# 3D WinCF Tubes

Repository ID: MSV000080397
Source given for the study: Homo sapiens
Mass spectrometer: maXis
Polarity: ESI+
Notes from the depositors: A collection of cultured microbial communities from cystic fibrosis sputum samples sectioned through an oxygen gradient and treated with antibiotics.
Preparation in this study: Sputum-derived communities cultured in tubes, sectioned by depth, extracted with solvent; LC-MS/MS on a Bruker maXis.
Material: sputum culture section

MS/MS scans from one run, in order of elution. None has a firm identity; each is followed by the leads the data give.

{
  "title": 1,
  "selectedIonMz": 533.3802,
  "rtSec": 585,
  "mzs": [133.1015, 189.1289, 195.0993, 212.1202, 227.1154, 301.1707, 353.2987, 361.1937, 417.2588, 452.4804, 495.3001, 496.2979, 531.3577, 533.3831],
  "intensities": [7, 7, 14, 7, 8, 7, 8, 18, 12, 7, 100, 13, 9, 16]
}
By mass alone: 133.1015 C10H13+. No formula scored well. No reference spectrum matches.

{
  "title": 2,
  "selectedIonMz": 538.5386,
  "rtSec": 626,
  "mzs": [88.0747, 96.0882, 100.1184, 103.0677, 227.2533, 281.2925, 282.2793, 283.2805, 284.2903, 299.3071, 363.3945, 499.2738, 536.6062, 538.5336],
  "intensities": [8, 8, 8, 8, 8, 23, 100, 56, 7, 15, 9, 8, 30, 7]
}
Ion formula probably C34H69N2O2+. What was isolated is the M+1 isotope of that ion.

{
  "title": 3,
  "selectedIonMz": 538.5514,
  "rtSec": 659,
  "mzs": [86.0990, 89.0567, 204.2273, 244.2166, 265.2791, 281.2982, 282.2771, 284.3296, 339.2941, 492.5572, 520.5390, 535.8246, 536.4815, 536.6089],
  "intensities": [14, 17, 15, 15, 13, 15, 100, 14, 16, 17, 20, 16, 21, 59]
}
Precursor loses H2O to 520.5390. No formula scored well. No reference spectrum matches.

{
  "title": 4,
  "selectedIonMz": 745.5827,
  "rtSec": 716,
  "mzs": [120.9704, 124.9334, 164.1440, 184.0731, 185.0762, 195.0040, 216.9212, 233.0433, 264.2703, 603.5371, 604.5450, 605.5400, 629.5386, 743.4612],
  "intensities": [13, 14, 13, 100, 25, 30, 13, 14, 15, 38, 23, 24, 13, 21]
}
Fragment formulas: 184.0731 C5H15NO4P+, 164.1440 C11H18N+. Ion formula probably C41H82N2O7P+.

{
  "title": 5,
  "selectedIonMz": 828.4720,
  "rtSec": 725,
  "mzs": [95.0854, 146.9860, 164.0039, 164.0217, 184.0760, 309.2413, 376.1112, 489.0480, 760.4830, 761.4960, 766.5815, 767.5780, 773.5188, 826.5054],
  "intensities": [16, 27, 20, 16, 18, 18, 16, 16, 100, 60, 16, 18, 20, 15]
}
By mass alone: 95.0854 C7H11+. No formula scored well. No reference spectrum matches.
